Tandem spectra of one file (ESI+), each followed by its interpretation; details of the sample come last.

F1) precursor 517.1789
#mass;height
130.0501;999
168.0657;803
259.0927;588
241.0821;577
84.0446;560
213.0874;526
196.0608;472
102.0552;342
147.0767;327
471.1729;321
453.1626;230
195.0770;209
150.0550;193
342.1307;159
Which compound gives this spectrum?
Best ion formula, uncertain: C20H29N4O12+. tR 55 s.
Annotated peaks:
- 84.0446 C4H6NO+
- 102.0552 C4H8NO2+
- 130.0501 C5H8NO3+
- 147.0767 C5H11N2O3+
- 150.0550 C8H8NO2+
- 168.0657 C8H10NO3+
- 195.0770 C9H11N2O3+
- 196.0608 C9H10NO4+
- 213.0874 C9H13N2O4+
- 241.0821 C10H13N2O5+
- 259.0927 C10H15N2O6+
- 342.1307 C14H20N3O7+
- 453.1626 C19H25N4O9+
- 471.1729 C19H27N4O10+

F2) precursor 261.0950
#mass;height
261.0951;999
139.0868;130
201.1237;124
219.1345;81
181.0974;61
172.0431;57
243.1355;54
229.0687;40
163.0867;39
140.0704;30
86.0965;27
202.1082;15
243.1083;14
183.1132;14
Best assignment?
Losses from the precursor: CH4O to 229.0687. Fragments with one fitting formula: 140.0704 C7H10NO2+, 139.0868 C7H11N2O+, 86.0965 C5H12N+. Commonly read as 86.0965 (leucine or isoleucine immonium), though other structures fit. tR 56 s.

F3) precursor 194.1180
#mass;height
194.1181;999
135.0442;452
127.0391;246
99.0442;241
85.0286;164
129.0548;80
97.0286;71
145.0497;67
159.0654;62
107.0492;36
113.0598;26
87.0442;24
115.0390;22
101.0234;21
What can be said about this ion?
Losses from the precursor: C3H9N to 135.0442. Fragments with one fitting formula: 113.0598 C6H9O2+, 107.0492 C7H7O+, 99.0442 C5H7O2+, 97.0286 C5H5O2+, 87.0442 C4H7O2+, 85.0286 C4H5O2+. tR 56 s.

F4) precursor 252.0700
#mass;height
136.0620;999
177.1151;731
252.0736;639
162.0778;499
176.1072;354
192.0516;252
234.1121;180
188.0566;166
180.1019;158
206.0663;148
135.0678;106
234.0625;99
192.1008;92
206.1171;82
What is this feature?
Fragments with one fitting formula: 136.0620 C5H6N5+. Commonly read as 136.0620 (protonated adenine), though other structures fit. tR 56 s.

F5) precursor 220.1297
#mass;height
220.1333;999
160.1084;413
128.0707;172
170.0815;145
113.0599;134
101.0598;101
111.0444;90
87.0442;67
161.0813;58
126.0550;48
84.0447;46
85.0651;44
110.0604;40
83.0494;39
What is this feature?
Losses from the precursor: C2H4O2 to 160.1084. Ranked ion formulas (unconfirmed): C8H18N3O4+ (94% of fragment height). Assuming C8H18N3O4+: peaks explained: 161.0813 C7H13O4+, 160.1084 C6H14N3O2+, 128.0707 C6H10NO2+, 126.0550 C6H8NO2+, 113.0599 C6H9O2+, 111.0444 C6H7O2+, 110.0604 C6H8NO+, 101.0598 C5H9O2+, 87.0442 C4H7O2+, 85.0651 C5H9O+, 84.0447 C4H6NO+, 83.0494 C5H7O+. tR 57 s.

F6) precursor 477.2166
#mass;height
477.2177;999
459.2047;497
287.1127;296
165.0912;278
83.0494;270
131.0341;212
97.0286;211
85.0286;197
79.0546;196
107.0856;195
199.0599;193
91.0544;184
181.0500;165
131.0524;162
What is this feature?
Fragments with one fitting formula: 165.0912 C10H13O2+, 131.0341 C5H7O4+, 107.0856 C8H11+, 97.0286 C5H5O2+, 91.0544 C7H7+, 85.0286 C4H5O2+, 83.0494 C5H7O+, 79.0546 C6H7+. Commonly read as 91.0544 (benzyl or tropylium), though other structures fit. Ranked ion formulas (unconfirmed): C22H37O9S+ (100% of fragment height). tR 57 s.

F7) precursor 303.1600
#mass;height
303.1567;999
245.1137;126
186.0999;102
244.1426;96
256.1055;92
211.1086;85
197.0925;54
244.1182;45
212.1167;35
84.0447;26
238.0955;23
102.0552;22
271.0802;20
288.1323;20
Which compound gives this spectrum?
Fragments with one fitting formula: 102.0552 C4H8NO2+, 84.0447 C4H6NO+. Commonly read as 84.0447 (glutamate or glutamine fragment), though other structures fit. tR 58 s.

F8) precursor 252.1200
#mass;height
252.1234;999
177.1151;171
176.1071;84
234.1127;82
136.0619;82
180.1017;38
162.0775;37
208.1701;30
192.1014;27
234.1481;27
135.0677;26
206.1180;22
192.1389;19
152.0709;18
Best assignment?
Fragments with one fitting formula: 162.0775 C7H8N5+, 136.0619 C5H6N5+. Commonly read as 136.0619 (protonated adenine), though other structures fit. tR 58 s.

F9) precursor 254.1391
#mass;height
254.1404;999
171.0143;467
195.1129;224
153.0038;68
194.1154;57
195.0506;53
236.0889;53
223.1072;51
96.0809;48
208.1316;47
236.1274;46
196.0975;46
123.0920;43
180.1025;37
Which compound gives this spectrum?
Best ion formula, uncertain: C13H20NO4+. tR 60 s.

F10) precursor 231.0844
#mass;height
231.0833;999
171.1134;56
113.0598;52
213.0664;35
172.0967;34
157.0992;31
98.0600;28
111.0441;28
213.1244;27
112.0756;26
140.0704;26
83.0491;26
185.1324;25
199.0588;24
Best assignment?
Composition C8H16NaO6+; not identified further. This scan alone may not settle the call. tR 62 s.

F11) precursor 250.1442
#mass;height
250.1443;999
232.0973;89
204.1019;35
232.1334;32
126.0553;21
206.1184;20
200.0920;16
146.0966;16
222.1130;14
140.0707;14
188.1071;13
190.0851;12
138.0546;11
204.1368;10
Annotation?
Composition C14H20NO3+; not identified further. tR 63 s.
Annotated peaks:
- 126.0553 C6H8NO2+
- 138.0546 C7H8NO2+
- 140.0707 C7H10NO2+
- 146.0966 C10H12N+
- 188.1071 C12H14NO+
- 204.1019 C12H14NO2+
- 206.1184 C12H16NO2+
- 222.1130 C12H16NO3+
- 232.1334 C14H18NO2+
- 250.1443 C14H20NO3+ (precursor)

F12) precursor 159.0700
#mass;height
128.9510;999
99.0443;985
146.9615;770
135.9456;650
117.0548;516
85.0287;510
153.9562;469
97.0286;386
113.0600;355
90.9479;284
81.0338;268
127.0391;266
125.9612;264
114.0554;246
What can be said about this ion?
Likely inorganic or metal-containing ion. This scan alone may not settle the call. tR 64 s.

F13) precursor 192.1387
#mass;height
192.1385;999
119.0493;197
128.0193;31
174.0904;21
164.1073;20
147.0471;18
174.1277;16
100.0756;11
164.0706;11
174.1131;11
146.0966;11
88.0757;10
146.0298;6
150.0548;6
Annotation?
Likely DEET, CCN(CC)C(=O)c1cccc(C)c1 (C12H17NO, [M+H]+). Likely class: Benzene and substituted derivatives. tR 65 s.
Annotated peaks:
- 88.0757 C4H10NO+
- 100.0756 C5H10NO+ (*C(=O)N(CC)CC)
- 119.0493 C8H7O+ (*C(=O)c1cccc(C)c1)
- 146.0966 C10H12N+
- 164.1073 C10H14NO+
- 174.1277 C12H16N+
- 192.1385 C12H18NO+ (precursor)
Candidates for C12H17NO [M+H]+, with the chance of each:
- DEET, CCN(CC)C(=O)c1cccc(C)c1 (78%)
- none of these (22%)

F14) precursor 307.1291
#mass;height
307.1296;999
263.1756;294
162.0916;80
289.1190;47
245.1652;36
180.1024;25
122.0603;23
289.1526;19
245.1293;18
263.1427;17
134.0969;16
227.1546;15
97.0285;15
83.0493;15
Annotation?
Best ion formula, uncertain: C15H19N2O5+. tR 66 s.

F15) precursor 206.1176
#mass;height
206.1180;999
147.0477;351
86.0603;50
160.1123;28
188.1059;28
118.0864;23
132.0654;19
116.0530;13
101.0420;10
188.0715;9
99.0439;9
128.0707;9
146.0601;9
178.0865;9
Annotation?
Composition C12H16NO2+; not identified further. tR 68 s.

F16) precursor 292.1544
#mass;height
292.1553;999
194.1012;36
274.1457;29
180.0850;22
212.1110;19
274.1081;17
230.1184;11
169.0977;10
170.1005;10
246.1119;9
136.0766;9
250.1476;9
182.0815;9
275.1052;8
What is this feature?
Best ion formula, uncertain: C16H22NO4+. tR 68 s.

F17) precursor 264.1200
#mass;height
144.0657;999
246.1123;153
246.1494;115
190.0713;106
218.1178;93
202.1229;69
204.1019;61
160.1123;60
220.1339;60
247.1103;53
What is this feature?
Fragments with one fitting formula: 144.0657 C6H10NO3+. Ranked ion formulas (unconfirmed): C9H18N3O6+ (37% of fragment height). tR 69 s.

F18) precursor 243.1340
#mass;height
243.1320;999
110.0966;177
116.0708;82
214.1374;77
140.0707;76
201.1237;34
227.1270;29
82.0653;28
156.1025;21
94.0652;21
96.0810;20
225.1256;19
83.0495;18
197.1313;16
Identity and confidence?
Losses from the precursor: C2H2O to 201.1237. Fragments with one fitting formula: 156.1025 C8H14NO2+, 140.0707 C7H10NO2+, 116.0708 C5H10NO2+, 110.0966 C7H12N+, 96.0810 C6H10N+, 94.0652 C6H8N+, 83.0495 C5H7O+, 82.0653 C5H8N+. tR 69 s.

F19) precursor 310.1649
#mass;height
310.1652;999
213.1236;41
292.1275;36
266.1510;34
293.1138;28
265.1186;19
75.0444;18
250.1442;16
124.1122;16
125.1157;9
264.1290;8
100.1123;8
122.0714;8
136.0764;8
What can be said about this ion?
Best ion formula, uncertain: C16H24NO5+. Another ion of the same compound would help confirm this. tR 71 s.

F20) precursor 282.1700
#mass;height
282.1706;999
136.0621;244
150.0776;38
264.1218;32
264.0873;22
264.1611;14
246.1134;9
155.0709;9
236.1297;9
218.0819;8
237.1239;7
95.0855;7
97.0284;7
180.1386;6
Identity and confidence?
Composition C15H24NO4+; not identified further. This scan alone may not settle the call. tR 71 s.

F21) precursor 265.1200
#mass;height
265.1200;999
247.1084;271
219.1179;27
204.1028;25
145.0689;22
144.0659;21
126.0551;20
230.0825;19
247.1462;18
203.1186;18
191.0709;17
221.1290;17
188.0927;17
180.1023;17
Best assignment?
Losses from the precursor: H2O to 247.1084. Fragments with one fitting formula: 144.0659 C6H10NO3+, 126.0551 C6H8NO2+. tR 72 s.

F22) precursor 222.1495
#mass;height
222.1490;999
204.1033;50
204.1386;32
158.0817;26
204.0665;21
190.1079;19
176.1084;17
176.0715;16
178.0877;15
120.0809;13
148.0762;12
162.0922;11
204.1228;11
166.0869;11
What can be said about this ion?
Best ion formula, uncertain: C13H20NO2+. This scan alone may not settle the call. tR 73 s.

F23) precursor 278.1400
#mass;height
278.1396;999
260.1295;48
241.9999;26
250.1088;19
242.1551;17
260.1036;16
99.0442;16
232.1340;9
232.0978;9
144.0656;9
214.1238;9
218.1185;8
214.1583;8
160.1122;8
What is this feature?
Best ion formula, uncertain: C15H20NO4+. This scan alone may not settle the call. tR 77 s.
Annotated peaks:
- 99.0442 C5H7O2+
- 144.0656 C6H10NO3+
- 160.1122 C11H14N+
- 214.1238 C14H16NO+
- 218.1185 C13H16NO2+
- 232.0978 C13H14NO3+
- 232.1340 C14H18NO2+
- 260.1295 C15H18NO3+
- 278.1396 C15H20NO4+ (precursor)

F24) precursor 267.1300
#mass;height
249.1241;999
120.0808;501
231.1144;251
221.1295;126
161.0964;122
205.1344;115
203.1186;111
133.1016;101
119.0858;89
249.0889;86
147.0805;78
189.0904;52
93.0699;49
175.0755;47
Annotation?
Not annotated. tR 81 s.

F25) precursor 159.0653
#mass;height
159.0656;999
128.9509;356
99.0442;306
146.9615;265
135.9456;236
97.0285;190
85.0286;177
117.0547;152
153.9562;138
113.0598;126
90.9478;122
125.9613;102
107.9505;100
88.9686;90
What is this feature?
Composition C7H11O4+; not identified further. May be an in-source fragment. tR 82 s.

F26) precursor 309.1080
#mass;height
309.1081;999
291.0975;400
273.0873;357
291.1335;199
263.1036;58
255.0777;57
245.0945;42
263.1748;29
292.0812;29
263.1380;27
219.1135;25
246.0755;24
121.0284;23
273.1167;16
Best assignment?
Ion C14H17N2O6+, likely [M+H]+ of C14H16N2O6; structure open. tR 84 s.
Annotated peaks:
- 121.0284 C7H5O2+
- 219.1135 C12H15N2O2+
- 246.0755 C13H12NO4+
- 255.0777 C14H11N2O3+
- 263.1036 C13H15N2O4+
- 273.0873 C14H13N2O4+
- 291.0975 C14H15N2O5+
- 292.0812 C14H14NO6+
- 309.1081 C14H17N2O6+ (precursor)

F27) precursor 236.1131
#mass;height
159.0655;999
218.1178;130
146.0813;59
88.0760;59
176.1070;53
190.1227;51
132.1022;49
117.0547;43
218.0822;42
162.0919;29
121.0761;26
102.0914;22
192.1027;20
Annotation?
Likely triacetin, CC(=O)OCC(COC(C)=O)OC(C)=O (C9H14O6, [M+NH4]+). tR 84 s.
Annotated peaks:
- 117.0547 C5H9O3+
- 159.0655 C7H11O4+
Candidates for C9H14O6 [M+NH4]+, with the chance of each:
- triacetin, CC(=O)OCC(COC(C)=O)OC(C)=O (80%)
- 1,1-diacetyloxypropan-2-yl acetate, CC(=O)OC(C)C(OC(C)=O)OC(C)=O (4%)
- none of these (16%)

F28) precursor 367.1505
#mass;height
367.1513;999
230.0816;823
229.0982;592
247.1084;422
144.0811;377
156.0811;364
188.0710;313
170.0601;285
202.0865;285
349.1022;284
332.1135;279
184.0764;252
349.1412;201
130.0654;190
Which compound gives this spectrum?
Losses from the precursor: H2O + NH3 to 332.1135. Ranked ion formulas (unconfirmed): C17H23N2O7+ (83% of fragment height). The first would be C17H22N2O7 as [M+H]+. Assuming C17H23N2O7+: assigned ions: 332.1135 C17H18NO6+, 247.1084 C13H15N2O3+, 230.0816 C13H12NO3+, 229.0982 C13H13N2O2+, 202.0865 C12H12NO2+, 188.0710 C11H10NO2+, 184.0764 C12H10NO+, 170.0601 C11H8NO+, 156.0811 C11H10N+, 144.0811 C10H10N+, 130.0654 C9H8N+. tR 85 s.

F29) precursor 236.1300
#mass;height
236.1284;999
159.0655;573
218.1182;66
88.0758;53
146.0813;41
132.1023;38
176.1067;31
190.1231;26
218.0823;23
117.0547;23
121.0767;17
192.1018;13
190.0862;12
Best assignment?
Ion C13H18NO3+, likely [M+H]+ of C13H17NO3; structure open. tR 85 s.

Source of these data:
Source given for the study: environmental samples
Instrument: Q Exactive
Sample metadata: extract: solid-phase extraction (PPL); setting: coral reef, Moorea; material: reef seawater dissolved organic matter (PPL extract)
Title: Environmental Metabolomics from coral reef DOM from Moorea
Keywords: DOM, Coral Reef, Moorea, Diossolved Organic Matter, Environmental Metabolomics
